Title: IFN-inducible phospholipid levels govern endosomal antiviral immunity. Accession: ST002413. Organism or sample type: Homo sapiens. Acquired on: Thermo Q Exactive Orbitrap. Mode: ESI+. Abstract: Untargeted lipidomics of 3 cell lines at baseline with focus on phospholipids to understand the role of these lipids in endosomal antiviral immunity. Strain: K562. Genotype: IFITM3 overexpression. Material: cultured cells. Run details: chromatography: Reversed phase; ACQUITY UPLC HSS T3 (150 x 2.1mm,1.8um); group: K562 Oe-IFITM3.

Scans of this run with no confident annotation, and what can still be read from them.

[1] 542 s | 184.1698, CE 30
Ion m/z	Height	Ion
57.0708	12	C4H9+
58.0660	10	C3H8N+
69.0709	11	C5H9+
71.0864	94	C5H11+
72.0816	8	C4H10N+
72.0896	6
83.0862	8	C6H11+
84.0816	27	C5H10N+
86.0971	86	C5H12N+ (C6H10O lost)
98.0971	22	C6H12N+ (C5H10O lost)
98.9847	7
99.0922	7
100.1126	100	C6H14N+ (C5H8O lost)
104.9927	13
113.1078	16
119.0192	9
124.1124	23	C8H14N+ (C3H8O lost)
125.1075	17
127.1233	6
142.0349	6
142.1227	6	C8H16NO+ (C3H6 lost)
184.1697	20	C11H22NO+ (precursor)
Likely formula C11H21NO ([M+H]+, ion C11H22NO+). The spectrum may be mixed.

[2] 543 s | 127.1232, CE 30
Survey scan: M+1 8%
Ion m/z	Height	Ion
56.0504	18	C3H6N+ (C4H9N lost)
58.0660	84	C3H8N+ (C4H7N lost)
59.0694	3
70.0659	22	C4H8N+ (C3H7N lost)
72.0816	4	C4H10N+ (C3H5N lost)
88.1127	9	C5H14N+ (C2HN lost)
99.0809	3
110.0970	3
125.1077	3
127.1231	100	C7H15N2+ (precursor)
Likely formula C7H14N2 ([M+H]+, ion C7H15N2+).

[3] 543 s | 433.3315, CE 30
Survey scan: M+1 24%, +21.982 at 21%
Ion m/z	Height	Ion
57.0708	56	C4H9+
71.0863	100	C5H11+
73.8929	10
84.9032	11
85.1019	74	C6H13+
104.9927	49
118.0306	10
149.0233	69	C8H5O3+
186.9952	19
202.9699	11
307.7278	11
318.8104	12
420.1380	12
Likely formula C27H44O4 ([M+H]+, ion C27H45O4+). A better scan would help confirm this.
Possible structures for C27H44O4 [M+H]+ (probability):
- 0.12 CC(C)CCCCCCCOC(=O)c1ccccc1C(=O)OCCCCCCC(C)C
- 0.08 2-O-decyl 1-O-nonyl benzene-1,2-dicarboxylate, CCCCCCCCCCOC(=O)c1ccccc1C(=O)OCCCCCCCCC
- 0.80 something else

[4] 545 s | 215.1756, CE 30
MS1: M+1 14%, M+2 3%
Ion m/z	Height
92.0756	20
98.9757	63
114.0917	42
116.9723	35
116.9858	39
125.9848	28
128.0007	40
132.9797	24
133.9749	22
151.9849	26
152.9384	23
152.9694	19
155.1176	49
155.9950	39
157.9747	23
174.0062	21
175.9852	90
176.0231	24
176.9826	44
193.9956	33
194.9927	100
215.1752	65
Tentative composition C11H23N2O2+. The call may need more than this one scan. Some main peaks are unassigned, so the spectrum may be mixed.

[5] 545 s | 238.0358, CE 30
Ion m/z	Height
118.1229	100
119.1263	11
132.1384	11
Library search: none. No formula scored well. The spectrum may be mixed.

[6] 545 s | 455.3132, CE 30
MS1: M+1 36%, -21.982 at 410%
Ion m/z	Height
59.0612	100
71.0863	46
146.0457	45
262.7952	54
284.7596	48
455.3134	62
The ion is C27H44NaO4+. Another ion of the same compound would help confirm this. Some main peaks are unassigned, so the spectrum may be mixed.

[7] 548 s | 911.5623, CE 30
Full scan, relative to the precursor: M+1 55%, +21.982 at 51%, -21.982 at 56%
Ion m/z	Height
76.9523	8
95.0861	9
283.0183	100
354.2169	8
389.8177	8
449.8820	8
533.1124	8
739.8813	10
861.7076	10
The ion is C47H85NaO13P+. A better scan would help confirm this.

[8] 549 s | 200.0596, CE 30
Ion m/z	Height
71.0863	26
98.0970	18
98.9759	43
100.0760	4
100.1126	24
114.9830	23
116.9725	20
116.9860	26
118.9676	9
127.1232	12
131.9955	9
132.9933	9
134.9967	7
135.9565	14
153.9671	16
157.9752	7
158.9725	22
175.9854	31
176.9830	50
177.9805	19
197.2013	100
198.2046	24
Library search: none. No formula scored well. The spectrum may be mixed.

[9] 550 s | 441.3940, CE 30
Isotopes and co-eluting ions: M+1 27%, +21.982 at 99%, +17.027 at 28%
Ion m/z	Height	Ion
57.0709	45	C4H9+
59.0612	60
71.0860	35	C5H11+
74.8818	26
95.0861	39	C7H11+
98.9661	29
101.0601	100	C5H9O2+
109.1019	31	C8H13+
111.0444	72	C6H7O2+
129.0546	79	C6H9O3+
325.9408	31
Likely formula C27H52O4 ([M+H]+, ion C27H53O4+).
Possible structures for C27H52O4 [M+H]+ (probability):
- 0.04 bis(2-ethylhexyl) undecanedioate, CCCCC(CC)COC(=O)CCCCCCCCCC(=O)OCC(CC)CCCC
- 0.03 2-dodecanoyloxypropyl dodecanoate, CCCCCCCCCCCC(=O)OCC(C)OC(=O)CCCCCCCCCCC
- 0.03 CCCCCCCCCCCOC(=O)CCCCC(=O)OCCCCCCCCCC (in silico)
- 0.90 something else

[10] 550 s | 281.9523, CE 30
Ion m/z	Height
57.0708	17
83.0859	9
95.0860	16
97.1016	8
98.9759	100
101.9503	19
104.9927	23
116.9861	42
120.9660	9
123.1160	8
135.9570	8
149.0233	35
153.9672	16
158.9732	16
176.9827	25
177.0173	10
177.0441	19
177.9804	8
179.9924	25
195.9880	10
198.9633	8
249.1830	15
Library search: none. No formula scored well. The spectrum may be mixed.

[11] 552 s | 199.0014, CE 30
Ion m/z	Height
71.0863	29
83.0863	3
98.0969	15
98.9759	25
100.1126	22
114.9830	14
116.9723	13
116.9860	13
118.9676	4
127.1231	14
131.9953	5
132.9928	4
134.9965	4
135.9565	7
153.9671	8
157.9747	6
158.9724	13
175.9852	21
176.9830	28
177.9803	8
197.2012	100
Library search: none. No formula scored well. The spectrum may be mixed.

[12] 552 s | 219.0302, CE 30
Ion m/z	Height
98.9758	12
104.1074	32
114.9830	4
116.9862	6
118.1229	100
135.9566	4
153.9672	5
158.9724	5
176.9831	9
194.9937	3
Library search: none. No formula scored well. The spectrum may be mixed.

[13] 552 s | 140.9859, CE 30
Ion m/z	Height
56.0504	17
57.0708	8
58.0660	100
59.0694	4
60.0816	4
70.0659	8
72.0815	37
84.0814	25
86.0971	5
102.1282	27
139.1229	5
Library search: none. No formula scored well. The spectrum may be mixed.

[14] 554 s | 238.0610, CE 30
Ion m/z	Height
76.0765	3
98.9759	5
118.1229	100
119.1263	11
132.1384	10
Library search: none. No formula scored well. The spectrum may be mixed.

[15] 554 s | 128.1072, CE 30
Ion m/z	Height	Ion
56.0504	20	C3H6N+ (C4H8O lost)
58.0660	100	C3H8N+ (C4H6O lost)
59.0694	4
70.0659	26	C4H8N+ (C3H6O lost)
72.0816	5	C4H10N+ (C3H4O lost)
88.1127	22
99.0809	4	C6H11O+ (CH3N lost)
110.0968	3
128.1070	3	C7H14NO+ (precursor)
Likely formula C7H13NO ([M+H]+, ion C7H14NO+). The spectrum may be mixed.

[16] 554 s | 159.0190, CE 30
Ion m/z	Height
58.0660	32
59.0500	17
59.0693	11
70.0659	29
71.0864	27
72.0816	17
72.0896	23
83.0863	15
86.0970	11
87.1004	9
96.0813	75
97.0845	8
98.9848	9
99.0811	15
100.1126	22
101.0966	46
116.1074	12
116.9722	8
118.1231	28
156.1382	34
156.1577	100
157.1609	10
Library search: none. No formula scored well. The spectrum may be mixed.

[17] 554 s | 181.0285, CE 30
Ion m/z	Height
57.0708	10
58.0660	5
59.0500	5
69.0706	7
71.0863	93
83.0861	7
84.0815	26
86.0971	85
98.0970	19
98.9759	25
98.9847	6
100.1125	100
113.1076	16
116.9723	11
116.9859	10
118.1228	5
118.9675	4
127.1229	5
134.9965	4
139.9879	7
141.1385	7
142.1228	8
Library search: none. No formula scored well. By mass alone: 69.0706 C5H9+. The spectrum may be mixed.

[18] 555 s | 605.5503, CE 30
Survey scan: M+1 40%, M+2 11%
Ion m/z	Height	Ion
55.0551	30	C4H7+
57.0707	96	C4H9+
67.0552	37	C5H7+
69.0706	45	C5H9+
71.0863	64	C5H11+
81.0705	59	C6H9+
83.0864	66	C6H11+
85.1016	50	C6H13+
92.0780	90
95.0861	100	C7H11+
97.1020	31	C7H13+
109.1020	59	C8H13+
123.1163	32	C9H15+
135.1172	33	C10H15+
146.9430	31
285.8904	35
416.0656	34
442.2083	31
470.4480	37
535.5712	30
605.5547	72	C39H73O4+ (precursor)
Tentative composition C39H73O4+. Class: Glycerolipids.

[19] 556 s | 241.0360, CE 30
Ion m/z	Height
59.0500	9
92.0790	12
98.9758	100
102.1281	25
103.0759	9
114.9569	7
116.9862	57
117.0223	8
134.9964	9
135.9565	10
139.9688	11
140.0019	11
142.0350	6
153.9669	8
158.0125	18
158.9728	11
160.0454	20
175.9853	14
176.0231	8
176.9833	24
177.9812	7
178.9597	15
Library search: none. No formula scored well. The spectrum may be mixed.

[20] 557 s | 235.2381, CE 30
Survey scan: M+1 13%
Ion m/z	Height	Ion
118.1229	100	C6H16NO+
119.1263	7
132.1384	11	C7H18NO+
Tentative composition C12H31N2O2+. The call may need more than this one scan.

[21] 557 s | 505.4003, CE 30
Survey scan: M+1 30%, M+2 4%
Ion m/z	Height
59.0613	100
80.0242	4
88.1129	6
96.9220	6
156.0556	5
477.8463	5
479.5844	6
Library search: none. No formula scored well. By mass alone: 156.0556 C9H6N3+, 88.1129 C5H14N+.

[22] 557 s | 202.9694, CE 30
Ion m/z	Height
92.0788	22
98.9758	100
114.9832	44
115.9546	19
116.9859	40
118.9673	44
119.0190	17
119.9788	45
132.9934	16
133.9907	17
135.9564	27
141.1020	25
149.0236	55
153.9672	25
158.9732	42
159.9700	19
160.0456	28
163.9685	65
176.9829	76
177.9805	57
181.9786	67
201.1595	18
Likely inorganic or metal-containing ion. The spectrum may be mixed.
